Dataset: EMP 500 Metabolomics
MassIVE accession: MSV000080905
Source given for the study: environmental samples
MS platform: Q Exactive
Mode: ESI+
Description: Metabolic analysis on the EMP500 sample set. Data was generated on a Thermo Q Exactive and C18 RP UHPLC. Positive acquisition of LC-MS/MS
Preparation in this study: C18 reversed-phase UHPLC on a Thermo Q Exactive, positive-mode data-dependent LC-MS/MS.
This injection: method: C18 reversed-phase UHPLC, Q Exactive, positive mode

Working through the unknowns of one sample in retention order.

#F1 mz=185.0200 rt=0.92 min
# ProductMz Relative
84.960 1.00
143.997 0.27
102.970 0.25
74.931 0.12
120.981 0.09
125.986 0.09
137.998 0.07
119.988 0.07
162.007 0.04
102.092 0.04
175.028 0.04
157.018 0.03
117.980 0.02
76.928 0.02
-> Likely inorganic or metal-containing ion. Confidence 0.80.

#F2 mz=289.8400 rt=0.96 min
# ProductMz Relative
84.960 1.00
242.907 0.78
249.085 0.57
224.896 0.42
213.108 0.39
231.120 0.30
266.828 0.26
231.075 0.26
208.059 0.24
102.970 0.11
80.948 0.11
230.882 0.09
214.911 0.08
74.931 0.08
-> Likely inorganic or metal-containing ion. Confidence 0.65.

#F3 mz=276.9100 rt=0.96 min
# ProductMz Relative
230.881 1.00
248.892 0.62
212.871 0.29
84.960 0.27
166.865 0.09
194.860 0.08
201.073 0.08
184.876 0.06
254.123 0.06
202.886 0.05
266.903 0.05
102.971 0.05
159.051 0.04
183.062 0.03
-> Likely inorganic or metal-containing ion. Confidence 0.80.

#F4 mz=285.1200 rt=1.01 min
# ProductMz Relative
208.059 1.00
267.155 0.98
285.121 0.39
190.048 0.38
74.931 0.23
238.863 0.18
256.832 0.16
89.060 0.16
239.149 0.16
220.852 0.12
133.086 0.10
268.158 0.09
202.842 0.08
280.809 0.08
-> Small ions: 89.060 C4H9O2+. Commonly read as 89.060 (polyethylene glycol unit), though other structures fit.

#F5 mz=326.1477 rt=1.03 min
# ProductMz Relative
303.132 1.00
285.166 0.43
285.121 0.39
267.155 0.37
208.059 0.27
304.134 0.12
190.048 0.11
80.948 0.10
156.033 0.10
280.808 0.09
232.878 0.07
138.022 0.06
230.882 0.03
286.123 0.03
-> Ion formula probably C13H25KN3O4+. This ion alone may not settle the call. Much of the strong signal is not assigned to this ion.

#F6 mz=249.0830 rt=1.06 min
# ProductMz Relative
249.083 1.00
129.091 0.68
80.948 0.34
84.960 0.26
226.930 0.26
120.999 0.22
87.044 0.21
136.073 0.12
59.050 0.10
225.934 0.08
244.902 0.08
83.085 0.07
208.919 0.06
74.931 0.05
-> Small ions: 87.044 C4H7O2+, 83.085 C6H11+.

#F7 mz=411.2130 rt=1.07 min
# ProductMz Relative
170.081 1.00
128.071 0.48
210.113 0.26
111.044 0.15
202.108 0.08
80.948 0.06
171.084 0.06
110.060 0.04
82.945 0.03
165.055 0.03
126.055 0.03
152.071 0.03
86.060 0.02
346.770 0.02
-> Candidate ion formulas, none certain: C20H31N2O7+ 0.27.

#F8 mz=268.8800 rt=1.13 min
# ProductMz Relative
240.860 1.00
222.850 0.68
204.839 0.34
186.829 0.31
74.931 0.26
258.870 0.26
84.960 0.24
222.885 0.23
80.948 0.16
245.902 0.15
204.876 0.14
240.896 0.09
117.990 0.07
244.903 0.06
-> Likely inorganic or metal-containing ion. Confidence 0.80.

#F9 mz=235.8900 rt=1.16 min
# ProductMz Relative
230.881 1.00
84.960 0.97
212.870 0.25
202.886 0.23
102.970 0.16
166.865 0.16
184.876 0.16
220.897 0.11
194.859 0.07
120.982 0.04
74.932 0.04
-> Likely inorganic or metal-containing ion. Confidence 0.80.

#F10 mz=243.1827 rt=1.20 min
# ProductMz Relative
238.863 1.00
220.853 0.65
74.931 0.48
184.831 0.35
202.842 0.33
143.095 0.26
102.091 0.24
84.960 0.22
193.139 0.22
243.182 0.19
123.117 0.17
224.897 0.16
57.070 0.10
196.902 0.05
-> Small ions: 123.117 C9H15+, 57.070 C4H9+.

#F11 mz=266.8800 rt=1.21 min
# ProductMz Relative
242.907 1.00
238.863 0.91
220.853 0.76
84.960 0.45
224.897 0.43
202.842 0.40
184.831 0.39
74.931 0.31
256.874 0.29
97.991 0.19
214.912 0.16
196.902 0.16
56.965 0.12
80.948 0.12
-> Likely inorganic or metal-containing ion. Confidence 0.80.

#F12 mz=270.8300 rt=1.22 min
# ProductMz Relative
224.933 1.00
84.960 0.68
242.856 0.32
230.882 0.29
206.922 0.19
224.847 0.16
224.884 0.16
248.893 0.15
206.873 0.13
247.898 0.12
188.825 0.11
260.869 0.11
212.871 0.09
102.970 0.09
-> Likely inorganic or metal-containing ion. Confidence 0.80.

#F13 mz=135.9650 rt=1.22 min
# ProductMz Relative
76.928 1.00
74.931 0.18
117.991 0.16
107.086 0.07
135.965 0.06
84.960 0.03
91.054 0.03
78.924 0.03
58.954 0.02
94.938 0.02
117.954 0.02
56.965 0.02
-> Likely inorganic or metal-containing ion. Confidence 0.80.

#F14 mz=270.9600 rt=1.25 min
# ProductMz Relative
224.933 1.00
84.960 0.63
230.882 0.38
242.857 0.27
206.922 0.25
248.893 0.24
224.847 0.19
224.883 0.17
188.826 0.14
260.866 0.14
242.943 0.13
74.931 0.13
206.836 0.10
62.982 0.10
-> Likely inorganic or metal-containing ion. Confidence 0.80.

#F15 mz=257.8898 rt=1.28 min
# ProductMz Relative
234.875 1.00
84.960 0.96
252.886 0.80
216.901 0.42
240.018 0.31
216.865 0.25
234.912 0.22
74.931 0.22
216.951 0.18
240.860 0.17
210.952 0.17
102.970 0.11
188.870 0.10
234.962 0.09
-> Likely inorganic or metal-containing ion. Confidence 0.80.
